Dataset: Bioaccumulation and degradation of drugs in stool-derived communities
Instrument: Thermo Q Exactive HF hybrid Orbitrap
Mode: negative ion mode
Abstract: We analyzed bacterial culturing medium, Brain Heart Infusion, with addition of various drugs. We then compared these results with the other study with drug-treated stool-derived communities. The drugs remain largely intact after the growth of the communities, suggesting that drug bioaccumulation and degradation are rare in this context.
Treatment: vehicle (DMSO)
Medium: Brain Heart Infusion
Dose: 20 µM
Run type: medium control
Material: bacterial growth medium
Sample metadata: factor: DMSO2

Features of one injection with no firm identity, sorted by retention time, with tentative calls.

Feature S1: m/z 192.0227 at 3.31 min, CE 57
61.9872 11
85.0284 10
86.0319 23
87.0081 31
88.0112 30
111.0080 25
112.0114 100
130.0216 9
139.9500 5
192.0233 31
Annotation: Best ion formula, uncertain: C6H7O7-. The selected precursor is its M+1 isotope peak.

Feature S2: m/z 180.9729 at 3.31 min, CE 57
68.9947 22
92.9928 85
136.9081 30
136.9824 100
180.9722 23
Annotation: Reads as inorganic or metal-containing ion. Confidence 0.80.

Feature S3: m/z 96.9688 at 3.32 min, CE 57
78.9582 100 CClO2- (loss of H2O)
96.9686 9 precursor
Annotation: Best ion formula, uncertain: CH2ClO3-. A better scan would help confirm this. Confidence 0.79.

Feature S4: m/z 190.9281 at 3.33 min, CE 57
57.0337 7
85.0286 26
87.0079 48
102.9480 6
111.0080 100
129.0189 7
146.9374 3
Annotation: Reads as inorganic or metal-containing ion. A better scan would help confirm this. Confidence 0.78. The spectrum may be mixed.

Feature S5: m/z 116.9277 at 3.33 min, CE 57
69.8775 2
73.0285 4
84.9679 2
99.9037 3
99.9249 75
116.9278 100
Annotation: Reads as inorganic or metal-containing ion. Confidence 0.65.

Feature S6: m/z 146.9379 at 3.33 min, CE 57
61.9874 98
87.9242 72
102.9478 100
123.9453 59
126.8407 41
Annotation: Reads as inorganic or metal-containing ion. Confidence 0.80.

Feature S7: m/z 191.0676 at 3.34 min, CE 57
57.0336 6 C3H5O- (loss of C3H6N2O4)
85.0286 27 C4H5O2- (loss of C2H6N2O3)
87.0079 47 C3H3O3- (loss of C3H8N2O2)
102.9480 7
111.0079 100 C5H3O3- (loss of CH8N2O2)
129.0186 7 C5H5O4- (loss of CH6N2O)
173.0089 3
Annotation: Best ion formula, uncertain: C6H11N2O5-. Confidence 0.80. The spectrum may be mixed.

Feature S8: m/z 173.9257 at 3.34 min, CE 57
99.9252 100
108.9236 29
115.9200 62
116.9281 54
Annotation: Reads as metal adduct ion. Confidence 0.86.
